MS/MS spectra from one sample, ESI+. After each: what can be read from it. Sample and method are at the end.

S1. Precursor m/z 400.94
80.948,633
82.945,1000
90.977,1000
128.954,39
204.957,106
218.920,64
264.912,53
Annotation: Reads as inorganic or metal-containing ion. RT 0.6 min.

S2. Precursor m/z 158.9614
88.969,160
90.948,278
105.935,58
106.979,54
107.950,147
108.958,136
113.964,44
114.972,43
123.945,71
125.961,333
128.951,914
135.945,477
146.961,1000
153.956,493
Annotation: Reads as inorganic or metal-containing ion. RT 0.5 min.

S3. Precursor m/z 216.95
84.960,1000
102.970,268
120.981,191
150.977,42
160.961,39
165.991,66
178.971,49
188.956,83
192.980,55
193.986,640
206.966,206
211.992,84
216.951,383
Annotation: Reads as inorganic or metal-containing ion. RT 0.6 min.

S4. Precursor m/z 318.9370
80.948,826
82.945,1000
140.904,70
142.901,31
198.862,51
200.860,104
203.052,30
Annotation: Reads as inorganic or metal-containing ion. RT 0.6 min.

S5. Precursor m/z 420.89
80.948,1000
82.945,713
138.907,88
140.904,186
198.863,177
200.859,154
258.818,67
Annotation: Reads as inorganic or metal-containing ion. RT 0.6 min.

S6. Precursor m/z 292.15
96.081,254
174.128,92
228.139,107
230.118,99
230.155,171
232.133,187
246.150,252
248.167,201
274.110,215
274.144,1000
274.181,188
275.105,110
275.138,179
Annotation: By mass alone: 174.128 C12H16N+, 96.081 C6H10N+. RT 0.7 min.

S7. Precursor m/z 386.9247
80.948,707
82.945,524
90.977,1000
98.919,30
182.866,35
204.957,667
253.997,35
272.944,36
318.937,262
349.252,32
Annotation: Reads as inorganic or metal-containing ion. RT 0.6 min.

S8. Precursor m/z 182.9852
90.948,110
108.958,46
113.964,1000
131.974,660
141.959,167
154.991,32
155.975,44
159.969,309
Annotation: Reads as inorganic or metal-containing ion. RT 0.5 min.

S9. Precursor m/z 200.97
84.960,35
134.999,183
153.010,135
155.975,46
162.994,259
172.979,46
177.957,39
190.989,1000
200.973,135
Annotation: Reads as inorganic or metal-containing ion. This scan alone may not settle the call. RT 0.6 min.

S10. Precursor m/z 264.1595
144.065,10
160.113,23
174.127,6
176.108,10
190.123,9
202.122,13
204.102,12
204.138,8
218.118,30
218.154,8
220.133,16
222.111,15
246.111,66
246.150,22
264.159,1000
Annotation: By mass alone: 160.113 C11H14N+, 144.065 C6H10NO3+. RT 0.7 min.

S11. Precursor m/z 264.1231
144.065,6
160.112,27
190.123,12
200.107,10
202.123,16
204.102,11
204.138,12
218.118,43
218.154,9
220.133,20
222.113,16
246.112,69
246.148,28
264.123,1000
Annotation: By mass alone: 160.112 C11H14N+, 144.065 C6H10NO3+. RT 0.7 min.

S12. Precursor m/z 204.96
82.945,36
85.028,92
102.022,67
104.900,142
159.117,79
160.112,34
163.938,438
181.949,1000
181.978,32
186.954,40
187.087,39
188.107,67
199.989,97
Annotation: Reads as inorganic or metal-containing ion. This scan alone may not settle the call. RT 0.6 min.

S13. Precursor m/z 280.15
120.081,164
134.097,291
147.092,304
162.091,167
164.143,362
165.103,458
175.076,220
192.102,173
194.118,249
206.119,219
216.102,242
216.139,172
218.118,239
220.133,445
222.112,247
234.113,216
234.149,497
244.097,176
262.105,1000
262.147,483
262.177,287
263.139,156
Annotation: By mass alone: 165.103 C9H13N2O+, 164.143 C11H18N+. RT 0.7 min.

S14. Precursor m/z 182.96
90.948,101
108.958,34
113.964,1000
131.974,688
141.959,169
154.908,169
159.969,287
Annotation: Reads as inorganic or metal-containing ion. RT 0.6 min.

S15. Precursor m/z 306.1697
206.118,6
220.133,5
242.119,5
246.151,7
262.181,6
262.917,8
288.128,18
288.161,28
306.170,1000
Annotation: No confident match or formula. RT 0.7 min.

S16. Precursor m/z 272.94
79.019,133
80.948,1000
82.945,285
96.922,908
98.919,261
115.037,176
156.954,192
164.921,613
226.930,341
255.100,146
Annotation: Reads as inorganic or metal-containing ion. RT 0.6 min.

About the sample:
Source given for the study: environmental samples
MS platform: Q Exactive
Preparation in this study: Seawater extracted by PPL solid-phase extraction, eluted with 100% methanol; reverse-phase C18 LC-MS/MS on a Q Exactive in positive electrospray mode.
Material: seawater dissolved organic matter
Method: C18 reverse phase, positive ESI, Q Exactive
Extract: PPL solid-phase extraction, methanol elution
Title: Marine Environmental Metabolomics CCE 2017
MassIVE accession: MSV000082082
